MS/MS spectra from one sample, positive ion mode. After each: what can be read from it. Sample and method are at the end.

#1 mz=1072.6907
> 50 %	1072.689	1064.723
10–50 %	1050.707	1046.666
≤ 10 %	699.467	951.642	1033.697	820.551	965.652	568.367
Best ion formula, uncertain: C54H95N7NaO13+. Another ion of the same compound would help confirm this. Some main peaks are unassigned, so the spectrum may be mixed. RT 9.8 min.

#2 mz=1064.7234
> 50 %	1064.723 [precursor]	1050.707 [C54H96N7O13+]
10–50 %	1046.666	699.467
≤ 10 %	951.642	1033.697	820.551	965.652	511.375	610.437
Best ion formula, uncertain: C55H98N7O13+. Likely class: Peptidomimetics. A better scan would help confirm this. Confidence 0.70. RT 9.8 min.

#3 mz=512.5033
> 50 %	437.187	283.263 [C18H35O2+]	256.265	282.280 [C18H36NO+]
10–50 %	512.506 [precursor]	254.247 [C16H32NO+]	311.296 [C20H39O2+]
≤ 10 %	401.265	281.296	417.244
Ion formula C32H66NO3+; adduct and structure open. A better scan would help confirm this. Confidence 0.95. RT 9.9 min.

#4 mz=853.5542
> 50 %	612.423	825.560 [C44H73N8O7+]
10–50 %	740.471	807.548 [C44H71N8O6+]	527.334	741.476 [C41H65N4O8+]	513.352
≤ 10 %	712.477	315.200 [C9H27N6O6+]	400.288 [C14H38N7O6+]
Best ion formula, uncertain: C45H73N8O8+. Confidence 0.59. RT 10.0 min.

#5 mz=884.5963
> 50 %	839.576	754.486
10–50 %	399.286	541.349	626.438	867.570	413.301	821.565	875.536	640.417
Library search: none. No formula scored well. Mass differences fit NH3 to 867.570, CH3NO to 839.576. RT 10.0 min.

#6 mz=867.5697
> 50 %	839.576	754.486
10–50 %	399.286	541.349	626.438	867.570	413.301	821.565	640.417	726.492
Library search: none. No formula scored well. Mass differences fit CO to 839.576, CH2O2 to 821.565. RT 10.0 min.

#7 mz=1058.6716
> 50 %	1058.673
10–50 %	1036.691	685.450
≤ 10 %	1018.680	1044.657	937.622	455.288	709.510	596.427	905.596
Best ion formula, uncertain: C53H93N7NaO13+. RT 10.2 min.

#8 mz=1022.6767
> 50 %	685.450
10–50 %	1018.680	667.440	937.622 [C48H85N6O12+]	455.288
≤ 10 %	709.510	596.427	905.596	1008.695	923.609 [C47H83N6O12+]
Likely Surfactin B, CC(C)CCCCCCCCC1CC(=O)NC(CCC(=O)O)C(=O)NC(CC(C)C)C(=O)NC(CC(C)C)C(=O)NC(C(C)C)C(=O)NC(CC(=O)O)C(=O)NC(CC(C)C)C(=O)NC(CC(C)C)C(=O)O1 or a close isomer (C52H91N7O13, [M+H]+). Confidence 0.87. RT 10.2 min.

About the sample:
Species: Bacillus
MS platform: Waters Vion IMS QTof
Sample: strain: Bacillus phylogenetic group B2; extract: ethyl acetate; material: fermentation broth supernatant; chromatography: Reversed phase; ACQUITY UPLC BEH C18 (50 x 2.1mm,1.7um)
Data set: Metabolomics and Molecular Networking-Guided Screening of Bacillus-Derived Bioactive Compounds Against a Highly Lethal Vibrio Species
